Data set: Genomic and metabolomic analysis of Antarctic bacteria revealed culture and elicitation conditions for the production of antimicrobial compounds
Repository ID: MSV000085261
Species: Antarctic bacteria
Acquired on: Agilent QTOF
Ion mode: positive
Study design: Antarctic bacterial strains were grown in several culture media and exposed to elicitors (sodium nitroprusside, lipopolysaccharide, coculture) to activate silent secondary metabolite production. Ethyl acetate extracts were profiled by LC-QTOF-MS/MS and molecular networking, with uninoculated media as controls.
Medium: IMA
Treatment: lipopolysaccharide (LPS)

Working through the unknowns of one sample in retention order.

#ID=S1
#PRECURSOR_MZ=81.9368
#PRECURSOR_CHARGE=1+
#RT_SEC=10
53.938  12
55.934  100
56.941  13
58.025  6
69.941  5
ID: Likely inorganic or metal-containing ion.

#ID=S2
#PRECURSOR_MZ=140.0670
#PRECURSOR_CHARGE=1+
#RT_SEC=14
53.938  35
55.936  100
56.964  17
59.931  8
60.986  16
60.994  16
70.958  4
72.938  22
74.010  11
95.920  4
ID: Composition C5H11NNaO2+; not identified further. Another ion of the same compound would help confirm this. Much of the strong signal is not assigned to this ion.

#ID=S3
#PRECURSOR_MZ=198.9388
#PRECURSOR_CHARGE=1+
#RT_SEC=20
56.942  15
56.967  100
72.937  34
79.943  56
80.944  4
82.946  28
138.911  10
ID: Likely inorganic or metal-containing ion. This scan alone may not settle the call.

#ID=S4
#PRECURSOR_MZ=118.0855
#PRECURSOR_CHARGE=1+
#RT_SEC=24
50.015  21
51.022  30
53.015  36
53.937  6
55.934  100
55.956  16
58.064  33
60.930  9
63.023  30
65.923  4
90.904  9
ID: Fragments: 58.064 C3H8N+, 51.022 C4H3+. Composition C5H12NO2+; not identified further. Much of the strong signal is not assigned to this ion.

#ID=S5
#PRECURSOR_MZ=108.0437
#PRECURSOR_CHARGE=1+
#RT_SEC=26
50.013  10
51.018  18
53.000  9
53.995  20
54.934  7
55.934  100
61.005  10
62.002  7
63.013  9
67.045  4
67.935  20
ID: Composition C6H6NO+; not identified further. This scan alone may not settle the call. Much of the strong signal is not assigned to this ion.

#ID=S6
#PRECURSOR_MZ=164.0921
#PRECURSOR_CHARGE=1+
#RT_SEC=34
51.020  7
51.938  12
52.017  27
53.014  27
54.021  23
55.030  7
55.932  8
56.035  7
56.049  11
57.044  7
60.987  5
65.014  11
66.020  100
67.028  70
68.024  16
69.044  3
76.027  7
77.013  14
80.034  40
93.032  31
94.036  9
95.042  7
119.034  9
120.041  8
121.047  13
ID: Fragment formulas: 67.028 C3H3N2+, 52.017 C3H2N+. Likely 6-dimethylaminopurine, CN(C)c1ncnc2nc[nH]c12 (C7H9N5, [M+H]+).
Chance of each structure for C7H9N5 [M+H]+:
  6-dimethylaminopurine, CN(C)c1ncnc2nc[nH]c12 84%
  none of these 16%

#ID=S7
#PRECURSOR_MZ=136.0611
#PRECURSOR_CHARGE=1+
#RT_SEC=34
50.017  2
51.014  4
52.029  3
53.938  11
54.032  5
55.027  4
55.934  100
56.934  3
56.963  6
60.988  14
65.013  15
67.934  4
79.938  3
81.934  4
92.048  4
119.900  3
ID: Tentative composition C5H6N5+. Much of the strong signal is not assigned to this ion.

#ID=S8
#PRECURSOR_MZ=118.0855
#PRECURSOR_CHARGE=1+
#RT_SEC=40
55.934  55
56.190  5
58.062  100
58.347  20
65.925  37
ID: Tentative composition C5H12NO2+. Much of the strong signal is not assigned to this ion.

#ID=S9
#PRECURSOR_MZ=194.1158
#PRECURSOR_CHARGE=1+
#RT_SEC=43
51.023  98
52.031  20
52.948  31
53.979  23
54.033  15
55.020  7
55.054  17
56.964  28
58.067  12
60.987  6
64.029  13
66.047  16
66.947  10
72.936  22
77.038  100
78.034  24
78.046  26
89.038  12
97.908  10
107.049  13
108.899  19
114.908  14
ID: Main product ions: 78.034 C5H4N+, 77.038 C6H5+, 51.023 C4H3+. Ion C11H16NO2+, likely [M+H]+ of C11H15NO2; structure open.

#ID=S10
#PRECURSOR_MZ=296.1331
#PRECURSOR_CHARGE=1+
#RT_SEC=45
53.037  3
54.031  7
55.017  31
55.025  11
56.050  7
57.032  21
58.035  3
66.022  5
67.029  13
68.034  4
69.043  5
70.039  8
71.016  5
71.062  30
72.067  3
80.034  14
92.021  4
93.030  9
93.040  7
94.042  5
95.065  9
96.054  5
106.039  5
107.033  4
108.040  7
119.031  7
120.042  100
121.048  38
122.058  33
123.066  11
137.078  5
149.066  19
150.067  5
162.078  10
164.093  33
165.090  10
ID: Peaks explained: 164.093 C7H10N5+, 80.034 CH6NO3+, 55.017 C3H3O+. Likely N6,N6-Dimethyladenosine, CN(C)c1ncnc2c1ncn2C1OC(CO)C(O)C1O (C12H17N5O4, [M+H]+).
Chance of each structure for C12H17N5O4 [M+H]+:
  N6,N6-Dimethyladenosine, CN(C)c1ncnc2c1ncn2C1OC(CO)C(O)C1O 75%
  none of these 25%

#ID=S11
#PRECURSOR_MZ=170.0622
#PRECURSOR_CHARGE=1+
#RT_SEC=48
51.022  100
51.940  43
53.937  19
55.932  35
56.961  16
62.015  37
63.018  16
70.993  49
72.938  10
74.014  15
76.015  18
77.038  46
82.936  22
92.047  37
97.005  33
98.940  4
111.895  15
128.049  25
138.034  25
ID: Composition C8H12NOS+; not identified further. This scan alone may not settle the call. Much of the strong signal is not assigned to this ion.

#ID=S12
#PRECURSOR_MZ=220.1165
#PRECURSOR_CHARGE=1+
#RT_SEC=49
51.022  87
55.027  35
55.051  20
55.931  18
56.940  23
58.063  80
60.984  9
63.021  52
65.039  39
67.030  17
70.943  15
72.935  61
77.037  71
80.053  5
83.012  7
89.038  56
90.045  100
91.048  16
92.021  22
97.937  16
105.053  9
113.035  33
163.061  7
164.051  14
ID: Tentative formulas, best first: C9H18NO5+ (score 0.39, explains 45%). Precursor loses C6H10O5 to 58.063. Fragments with one fitting formula: 105.053 C4H9O3+, 67.030 C3H3N2+, 65.039 C5H5+, 58.063 C3H8N+, 55.027 C2H3N2+.

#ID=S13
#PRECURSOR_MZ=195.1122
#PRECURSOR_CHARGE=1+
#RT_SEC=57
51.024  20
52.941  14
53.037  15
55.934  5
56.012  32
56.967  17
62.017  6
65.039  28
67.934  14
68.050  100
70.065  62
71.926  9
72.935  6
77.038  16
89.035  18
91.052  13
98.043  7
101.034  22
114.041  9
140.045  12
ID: Assigned ions: 70.065 C4H8N+, 68.050 C4H6N+, 56.012 C2H2NO+. Tentative composition C10H15N2O2+.

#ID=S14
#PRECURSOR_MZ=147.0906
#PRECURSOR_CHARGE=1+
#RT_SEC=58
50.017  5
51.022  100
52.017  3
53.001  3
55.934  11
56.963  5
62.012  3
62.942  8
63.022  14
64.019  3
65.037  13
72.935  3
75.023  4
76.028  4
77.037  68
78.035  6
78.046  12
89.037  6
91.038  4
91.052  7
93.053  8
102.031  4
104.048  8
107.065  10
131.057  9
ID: Likely Dimethylbenzimidazole, Cc1cc2nc[nH]c2cc1C (C9H10N2, [M+H]+).
Chance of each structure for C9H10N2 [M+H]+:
  Dimethylbenzimidazole, Cc1cc2nc[nH]c2cc1C 71%
  none of these 29%

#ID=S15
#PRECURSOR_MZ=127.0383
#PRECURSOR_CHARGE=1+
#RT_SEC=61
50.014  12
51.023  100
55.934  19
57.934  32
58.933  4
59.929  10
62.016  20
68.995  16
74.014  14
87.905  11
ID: Composition C6H7O3+; not identified further. This scan alone may not settle the call.

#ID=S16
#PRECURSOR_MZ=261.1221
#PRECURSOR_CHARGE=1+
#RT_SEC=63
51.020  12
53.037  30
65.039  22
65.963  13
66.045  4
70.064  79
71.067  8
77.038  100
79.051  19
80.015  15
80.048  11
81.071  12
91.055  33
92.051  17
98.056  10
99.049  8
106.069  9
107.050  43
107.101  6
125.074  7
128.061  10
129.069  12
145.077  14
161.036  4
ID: Main product ions: 107.050 C7H7O+, 91.055 C7H7+, 77.038 C6H5+, 70.064 C4H8N+, 65.039 C5H5+, 53.037 C4H5+. [M+H]+ of C14H16N2O3; probably cyclo(tyrosyl-prolyl), O=C1NC(Cc2ccc(O)cc2)C(=O)N2CCCC12 or a near isomer. Likely class: Carboxylic acids and derivatives.
Chance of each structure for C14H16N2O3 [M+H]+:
  cyclo(tyrosyl-prolyl), O=C1NC(Cc2ccc(O)cc2)C(=O)N2CCCC12 88%
  none of these 12%
